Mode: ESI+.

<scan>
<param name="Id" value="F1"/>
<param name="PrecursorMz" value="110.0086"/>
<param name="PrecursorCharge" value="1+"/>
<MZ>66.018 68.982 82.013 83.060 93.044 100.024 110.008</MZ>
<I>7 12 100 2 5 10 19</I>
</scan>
Probably not a sample metabolite as such: magnesium adduct ion, MgC3H4NO2+. RT 51 s.

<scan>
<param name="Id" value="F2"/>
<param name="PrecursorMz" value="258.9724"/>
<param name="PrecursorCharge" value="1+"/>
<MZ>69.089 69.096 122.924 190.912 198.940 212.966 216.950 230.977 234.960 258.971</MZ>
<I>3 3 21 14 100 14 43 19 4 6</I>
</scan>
Likely inorganic or metal-containing ion. RT 52 s.

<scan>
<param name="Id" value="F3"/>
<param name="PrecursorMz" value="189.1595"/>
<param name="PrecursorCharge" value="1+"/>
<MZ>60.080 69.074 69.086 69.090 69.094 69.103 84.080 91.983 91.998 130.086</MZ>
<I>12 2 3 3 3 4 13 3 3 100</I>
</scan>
Composition C9H21N2O2+; not identified further. Class: Carboxylic acids and derivatives. This scan alone may not settle the call. RT 53 s.
Candidates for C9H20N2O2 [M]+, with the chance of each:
- Nepsilon,nepsilon,nepsilon-trimethyllysine, C[N+](C)(C)CCCCC(N)C(=O)[O-] 0.39
- none of these 0.61
Annotated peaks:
- m/z 60.080 C3H10N+
- m/z 84.080 C5H10N+
- m/z 130.086 C6H12NO2+ (loss of C3H9N)

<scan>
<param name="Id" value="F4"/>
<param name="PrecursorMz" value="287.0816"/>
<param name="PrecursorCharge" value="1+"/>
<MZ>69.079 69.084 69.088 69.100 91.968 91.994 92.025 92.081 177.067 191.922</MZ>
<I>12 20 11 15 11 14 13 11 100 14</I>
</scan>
Best ion formula, uncertain: C9H21O6P2+. This scan alone may not settle the call. RT 70 s.
Candidates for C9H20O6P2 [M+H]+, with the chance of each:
- CCC1(COP(C)(=O)OC)COP(C)(=O)OC1 0.29
- none of these 0.71
Annotated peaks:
- m/z 92.025 C6H4O+•
- m/z 177.067 C7H14O3P+

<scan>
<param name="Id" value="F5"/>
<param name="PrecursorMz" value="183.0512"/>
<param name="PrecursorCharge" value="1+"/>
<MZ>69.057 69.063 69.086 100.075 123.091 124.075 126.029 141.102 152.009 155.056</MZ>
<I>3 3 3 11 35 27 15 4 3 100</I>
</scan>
[M+H]+ of C6H6N4O3, probably 1-methyluric acid, Cn1c(=O)[nH]c2[nH]c(=O)[nH]c2c1=O. RT 101 s.
Candidates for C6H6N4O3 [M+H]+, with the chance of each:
- 1-methyluric acid, Cn1c(=O)[nH]c2[nH]c(=O)[nH]c2c1=O 0.75
- 3-methyl-4,9-dihydropurine-2,6,8-trione, CN1C(=O)NC(=O)C2=NC(=O)NC21 0.05
- CN1C(=O)NC(=N)C(=NC=O)C1=O 0.03
- none of these 0.17
Annotated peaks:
- m/z 126.029 C4H4N3O2+ (loss of C2H3NO)
- m/z 155.056 C5H7N4O2+ (loss of CO)

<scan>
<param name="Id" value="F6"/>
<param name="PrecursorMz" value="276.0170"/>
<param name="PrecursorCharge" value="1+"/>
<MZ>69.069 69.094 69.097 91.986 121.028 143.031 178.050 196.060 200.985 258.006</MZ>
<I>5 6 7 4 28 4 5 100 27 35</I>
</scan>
[M+H]+ of C9H9NO7S; probably 4-Hydroxyhippuric acid sulfate, O=C(O)CNC(=O)c1cccc(OS(=O)(=O)O)c1 or a near isomer. RT 155 s.
Candidates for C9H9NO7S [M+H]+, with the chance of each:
- 4-Hydroxyhippuric acid sulfate, O=C(O)CNC(=O)c1cccc(OS(=O)(=O)O)c1 0.46
- O=C(O)CNC(=O)c1ccccc1OS(=O)(=O)O (in silico) 0.05
- none of these 0.49
Annotated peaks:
- m/z 121.028 C7H5O2+
- m/z 178.050 C9H8NO3+ (loss of H2O4S)
- m/z 196.060 C9H10NO4+ (loss of SO3)
- m/z 200.985 C7H5O5S+ (loss of C2H5NO2)
- m/z 258.006 C9H8NO6S+ (loss of H2O)

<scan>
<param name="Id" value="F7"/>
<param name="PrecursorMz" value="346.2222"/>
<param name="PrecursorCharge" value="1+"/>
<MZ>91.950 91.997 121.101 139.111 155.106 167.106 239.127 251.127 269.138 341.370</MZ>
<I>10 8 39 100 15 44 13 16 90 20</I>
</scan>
Best ion formula, uncertain: C17H32NO6+. This scan alone may not settle the call. RT 168 s.
Annotated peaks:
- m/z 121.101 C9H13+
- m/z 139.111 C9H15O+
- m/z 155.106 C9H15O2+
- m/z 167.106 C10H15O2+
- m/z 251.127 C14H19O4+ (loss of C3H13NO2)
- m/z 269.138 C14H21O5+ (loss of C3H11NO)

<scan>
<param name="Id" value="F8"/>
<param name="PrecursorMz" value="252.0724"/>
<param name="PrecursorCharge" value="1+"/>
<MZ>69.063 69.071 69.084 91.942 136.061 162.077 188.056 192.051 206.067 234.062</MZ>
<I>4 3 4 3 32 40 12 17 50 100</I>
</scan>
[M+H]+ of C9H9N5O4; best candidate, uncertain: 2-(9H-purin-6-ylamino)butanedioic acid, O=C(O)CC(Nc1ncnc2[nH]cnc12)C(=O)O. Class: Carboxylic acids and derivatives. RT 172 s.
Candidates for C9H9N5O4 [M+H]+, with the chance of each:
- 2-(9H-purin-6-ylamino)butanedioic acid, O=C(O)CC(Nc1ncnc2[nH]cnc12)C(=O)O 0.64
- none of these 0.36
Annotated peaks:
- m/z 136.061 C5H6N5+
- m/z 162.077 C7H8N5+ (loss of C2H2O4)
- m/z 188.056 C8H6N5O+ (loss of CH2O2 + H2O)
- m/z 192.051 C7H6N5O2+ (loss of C2H4O2)
- m/z 206.067 C8H8N5O2+ (loss of CH2O2)
- m/z 234.062 C9H8N5O3+ (loss of H2O)

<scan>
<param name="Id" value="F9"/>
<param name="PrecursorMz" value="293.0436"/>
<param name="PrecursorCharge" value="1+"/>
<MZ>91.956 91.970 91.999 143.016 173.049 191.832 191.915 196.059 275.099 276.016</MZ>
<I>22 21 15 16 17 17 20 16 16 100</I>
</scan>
Losses from the precursor: NH3 to 276.016. Formula candidates: C9H13N2O7S+ 0.42. RT 177 s.

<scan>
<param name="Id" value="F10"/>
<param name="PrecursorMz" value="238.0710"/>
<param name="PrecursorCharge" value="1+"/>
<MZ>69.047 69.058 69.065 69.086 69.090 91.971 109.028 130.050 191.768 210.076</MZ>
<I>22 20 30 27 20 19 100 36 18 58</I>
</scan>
Best ion formula, uncertain: C11H12NO5+. Much of the strong signal is not assigned to this ion. RT 184 s.

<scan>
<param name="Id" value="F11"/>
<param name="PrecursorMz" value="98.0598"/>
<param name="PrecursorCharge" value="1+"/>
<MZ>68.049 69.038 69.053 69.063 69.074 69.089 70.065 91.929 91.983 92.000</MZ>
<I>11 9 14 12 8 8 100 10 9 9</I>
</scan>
Best ion formula, uncertain: C5H8NO+. This scan alone may not settle the call. RT 199 s.
Annotated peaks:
- m/z 68.049 C4H6N+ (loss of CH2O)
- m/z 70.065 C4H8N+ (loss of CO)

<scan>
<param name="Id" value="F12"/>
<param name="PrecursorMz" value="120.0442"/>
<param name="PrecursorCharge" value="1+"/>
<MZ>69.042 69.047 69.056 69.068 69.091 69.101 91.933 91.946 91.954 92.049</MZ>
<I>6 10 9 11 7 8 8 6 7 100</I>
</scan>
Composition C7H6NO+; not identified further. RT 205 s.
Candidates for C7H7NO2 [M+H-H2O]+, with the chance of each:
- 2-Aminobenzoic acid, Nc1ccccc1C(=O)O 0.30
- none of these 0.70
Annotated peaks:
- m/z 92.049 C6H6N+ (loss of CO)

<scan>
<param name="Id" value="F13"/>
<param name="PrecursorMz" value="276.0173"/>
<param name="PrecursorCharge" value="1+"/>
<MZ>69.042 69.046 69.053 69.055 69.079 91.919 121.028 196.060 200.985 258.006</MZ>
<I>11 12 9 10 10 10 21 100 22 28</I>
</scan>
Ion C9H10NO7S+, likely [M+H]+ of C9H9NO7S; structure open. This scan alone may not settle the call. RT 206 s.
Candidates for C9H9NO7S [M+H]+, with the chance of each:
- 4-Hydroxyhippuric acid sulfate, O=C(O)CNC(=O)c1cccc(OS(=O)(=O)O)c1 0.18
- none of these 0.82
Annotated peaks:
- m/z 121.028 C7H5O2+
- m/z 196.060 C9H10NO4+ (loss of SO3)
- m/z 200.985 C7H5O5S+ (loss of C2H5NO2)
- m/z 258.006 C9H8NO6S+ (loss of H2O)

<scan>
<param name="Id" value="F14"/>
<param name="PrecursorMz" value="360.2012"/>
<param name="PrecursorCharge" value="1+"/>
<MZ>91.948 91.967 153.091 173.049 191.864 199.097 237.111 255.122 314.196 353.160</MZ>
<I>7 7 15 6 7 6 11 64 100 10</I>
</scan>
Best ion formula, uncertain: C17H30NO7+. This scan alone may not settle the call. RT 251 s.
Annotated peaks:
- m/z 153.091 C9H13O2+
- m/z 199.097 C10H15O4+
- m/z 255.122 C13H19O5+
- m/z 314.196 C16H28NO5+ (loss of CH2O2)

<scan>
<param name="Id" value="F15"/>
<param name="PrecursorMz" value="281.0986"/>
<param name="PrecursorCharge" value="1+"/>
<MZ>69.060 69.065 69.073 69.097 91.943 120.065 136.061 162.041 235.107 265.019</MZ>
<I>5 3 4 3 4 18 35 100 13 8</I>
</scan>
Unassigned. RT 258 s.

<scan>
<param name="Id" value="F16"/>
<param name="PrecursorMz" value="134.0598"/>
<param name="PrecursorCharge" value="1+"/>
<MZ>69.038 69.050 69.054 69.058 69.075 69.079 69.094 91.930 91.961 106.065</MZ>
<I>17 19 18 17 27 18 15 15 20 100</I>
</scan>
Composition C8H8NO+; not identified further. Much of the strong signal is not assigned to this ion. RT 273 s.

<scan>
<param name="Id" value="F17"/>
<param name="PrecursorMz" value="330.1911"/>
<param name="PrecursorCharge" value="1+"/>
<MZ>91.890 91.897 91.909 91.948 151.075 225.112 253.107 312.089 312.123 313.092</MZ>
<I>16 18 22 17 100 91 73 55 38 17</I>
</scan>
Best ion formula, uncertain: C16H28NO6+. Much of the strong signal is not assigned to this ion. RT 308 s.

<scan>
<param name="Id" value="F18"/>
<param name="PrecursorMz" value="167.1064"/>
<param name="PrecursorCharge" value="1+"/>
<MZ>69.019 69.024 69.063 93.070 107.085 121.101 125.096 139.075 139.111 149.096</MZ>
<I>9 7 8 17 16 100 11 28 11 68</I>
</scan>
Ion C10H15O2+, likely [M+H]+ of C10H14O2; structure open. RT 309 s.
Candidates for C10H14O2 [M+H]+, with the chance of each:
- Nepetalactone, CC1=COC(=O)C2C(C)CCC12 0.29
- Rotundifolone, CC(C)=C1CCC2(C)OC2C1=O 0.15
- Mintlactone, CC1=C2CCC(C)CC2OC1=O 0.11
- C=C(C)C1CC(=O)C2(C)OC2C1 0.11
- none of these 0.34
Annotated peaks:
- m/z 93.070 C7H9+ (loss of C3H6O2)
- m/z 107.085 C8H11+ (loss of C2H4O2)
- m/z 121.101 C9H13+ (loss of CH2O2)
- m/z 125.096 C8H13O+ (loss of C2H2O)
- m/z 139.075 C8H11O2+ (loss of C2H4)
- m/z 139.111 C9H15O+ (loss of CO)
- m/z 149.096 C10H13O+ (loss of H2O)

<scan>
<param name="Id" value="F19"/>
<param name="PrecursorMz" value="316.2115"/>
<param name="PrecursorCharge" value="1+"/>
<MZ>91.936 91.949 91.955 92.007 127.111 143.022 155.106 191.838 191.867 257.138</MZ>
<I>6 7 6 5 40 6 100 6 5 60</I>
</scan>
Best ion formula, uncertain: C16H30NO5+. This scan alone may not settle the call. RT 341 s.
Annotated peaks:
- m/z 127.111 C8H15O+
- m/z 155.106 C9H15O2+
- m/z 257.138 C13H21O5+ (loss of C3H9N)

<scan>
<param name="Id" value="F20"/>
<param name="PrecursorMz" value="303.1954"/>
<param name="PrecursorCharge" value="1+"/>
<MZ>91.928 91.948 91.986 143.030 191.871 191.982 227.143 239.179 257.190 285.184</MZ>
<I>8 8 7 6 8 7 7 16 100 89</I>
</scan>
Best ion formula, uncertain: C19H27O3+. May be an in-source fragment. RT 386 s.
Annotated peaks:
- m/z 227.143 C16H19O+ (loss of C3H8O2)
- m/z 239.179 C18H23+ (loss of CH2O2 + H2O)
- m/z 257.190 C18H25O+ (loss of CH2O2)
- m/z 285.184 C19H25O2+ (loss of H2O)

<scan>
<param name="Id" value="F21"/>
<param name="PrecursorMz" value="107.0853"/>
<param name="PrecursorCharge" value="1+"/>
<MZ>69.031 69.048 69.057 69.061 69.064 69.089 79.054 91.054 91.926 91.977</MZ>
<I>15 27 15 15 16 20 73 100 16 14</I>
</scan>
Composition C8H11+; not identified further. Much of the strong signal is not assigned to this ion. RT 388 s.

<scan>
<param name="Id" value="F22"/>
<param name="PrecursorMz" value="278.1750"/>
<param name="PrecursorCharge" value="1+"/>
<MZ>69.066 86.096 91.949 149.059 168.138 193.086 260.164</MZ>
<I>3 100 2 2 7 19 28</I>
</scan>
[M+H]+ of C16H23NO3, probably O=C(CCCCc1ccc(O)c(O)c1)N1CCCCC1. Class: Piperidines. RT 419 s.
Candidates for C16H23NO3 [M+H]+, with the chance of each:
- O=C(CCCCc1ccc(O)c(O)c1)N1CCCCC1 0.76
- none of these 0.24
Annotated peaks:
- m/z 86.096 C5H12N+ (*N1CCCCC1)
- m/z 168.138 C10H18NO+ (*CCCCC(=O)N1CCCCC1)
- m/z 193.086 C11H13O3+ (*C(=O)CCCCc1ccc(O)c(O)c1)
- m/z 260.164 C16H22NO2+ (loss of H2O)

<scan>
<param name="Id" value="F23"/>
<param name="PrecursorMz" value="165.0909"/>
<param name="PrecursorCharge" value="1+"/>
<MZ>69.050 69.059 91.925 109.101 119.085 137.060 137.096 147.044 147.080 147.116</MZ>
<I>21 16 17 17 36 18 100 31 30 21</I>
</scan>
Ion C10H13O2+, likely [M+H]+ of C10H12O2; structure open. RT 420 s.
Candidates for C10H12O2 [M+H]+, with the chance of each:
- Duroquinone, CC1=C(C)C(=O)C(C)=C(C)C1=O 0.24
- CC1=C2CCC(C)C=C2OC1=O 0.11
- none of these 0.65
Annotated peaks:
- m/z 109.101 C8H13+ (loss of C2O2)
- m/z 119.085 C9H11+ (loss of CH2O2)
- m/z 137.060 C8H9O2+ (loss of C2H4)
- m/z 137.096 C9H13O+ (loss of CO)
- m/z 147.080 C10H11O+ (loss of H2O)

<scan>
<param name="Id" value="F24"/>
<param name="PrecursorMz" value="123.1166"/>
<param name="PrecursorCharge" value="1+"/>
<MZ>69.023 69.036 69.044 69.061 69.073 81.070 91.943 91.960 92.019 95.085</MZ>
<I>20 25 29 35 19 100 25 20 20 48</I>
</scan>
Composition C9H15+; not identified further. Much of the strong signal is not assigned to this ion. RT 429 s.

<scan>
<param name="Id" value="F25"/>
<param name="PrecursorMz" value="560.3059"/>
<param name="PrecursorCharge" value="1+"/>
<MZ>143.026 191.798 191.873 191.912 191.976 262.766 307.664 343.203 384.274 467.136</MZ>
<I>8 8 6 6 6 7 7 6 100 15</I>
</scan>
Best ion formula, uncertain: C27H46NO11+. RT 434 s.
Annotated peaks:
- m/z 384.274 C21H38NO5+

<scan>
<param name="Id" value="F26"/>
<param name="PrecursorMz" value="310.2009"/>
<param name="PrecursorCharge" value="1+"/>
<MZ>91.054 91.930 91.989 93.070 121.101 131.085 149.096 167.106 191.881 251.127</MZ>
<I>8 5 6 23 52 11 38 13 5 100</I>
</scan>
Best ion formula, uncertain: C17H28NO4+. Class: Fatty Acyls. RT 438 s.
Annotated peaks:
- m/z 91.054 C7H7+
- m/z 93.070 C7H9+
- m/z 121.101 C9H13+
- m/z 131.085 C10H11+
- m/z 149.096 C10H13O+
- m/z 167.106 C10H15O2+
- m/z 251.127 C14H19O4+ (loss of C3H9N)

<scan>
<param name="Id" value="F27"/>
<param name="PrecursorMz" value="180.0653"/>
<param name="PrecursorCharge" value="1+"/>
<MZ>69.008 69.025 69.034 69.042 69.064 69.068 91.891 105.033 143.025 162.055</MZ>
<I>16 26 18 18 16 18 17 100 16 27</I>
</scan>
Tentatively Hippuric acid, O=C(O)CNC(=O)c1ccccc1 or a related isomer (C9H9NO3, [M+H]+). Much of the strong signal is not assigned to this ion. RT 462 s.

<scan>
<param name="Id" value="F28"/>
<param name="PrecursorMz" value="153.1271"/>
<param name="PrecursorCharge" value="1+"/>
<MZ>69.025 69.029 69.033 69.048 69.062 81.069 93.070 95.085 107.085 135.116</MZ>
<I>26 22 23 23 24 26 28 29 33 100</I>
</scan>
Composition C10H17O+; not identified further. Much of the strong signal is not assigned to this ion. RT 464 s.

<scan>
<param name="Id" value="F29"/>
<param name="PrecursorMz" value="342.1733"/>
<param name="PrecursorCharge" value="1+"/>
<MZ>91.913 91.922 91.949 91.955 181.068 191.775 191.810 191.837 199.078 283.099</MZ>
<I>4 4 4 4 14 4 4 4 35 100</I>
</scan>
Losses from the precursor: C3H9N to 283.099. Formula candidates: C17H28NO4S+ 0.38. RT 483 s.

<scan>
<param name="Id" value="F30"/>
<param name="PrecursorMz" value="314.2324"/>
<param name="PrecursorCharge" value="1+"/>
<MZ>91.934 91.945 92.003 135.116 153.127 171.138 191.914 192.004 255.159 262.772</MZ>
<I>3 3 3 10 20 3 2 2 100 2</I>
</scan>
Composition C17H32NO4+; not identified further. This scan alone may not settle the call. RT 485 s.
Annotated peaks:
- m/z 135.116 C10H15+
- m/z 153.127 C10H17O+
- m/z 255.159 C14H23O4+ (loss of C3H9N)

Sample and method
Sample origin: Homo sapiens
Acquired on: LTQ Orbitrap
Study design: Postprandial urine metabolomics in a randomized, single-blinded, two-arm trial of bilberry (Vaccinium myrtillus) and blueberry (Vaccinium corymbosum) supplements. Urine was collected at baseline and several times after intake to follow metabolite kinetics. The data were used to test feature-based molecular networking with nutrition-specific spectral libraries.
Material: urine
Treatment: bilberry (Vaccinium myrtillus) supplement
Time: 0 min
Method: positive ionization, DDA, LTQ Orbitrap
Data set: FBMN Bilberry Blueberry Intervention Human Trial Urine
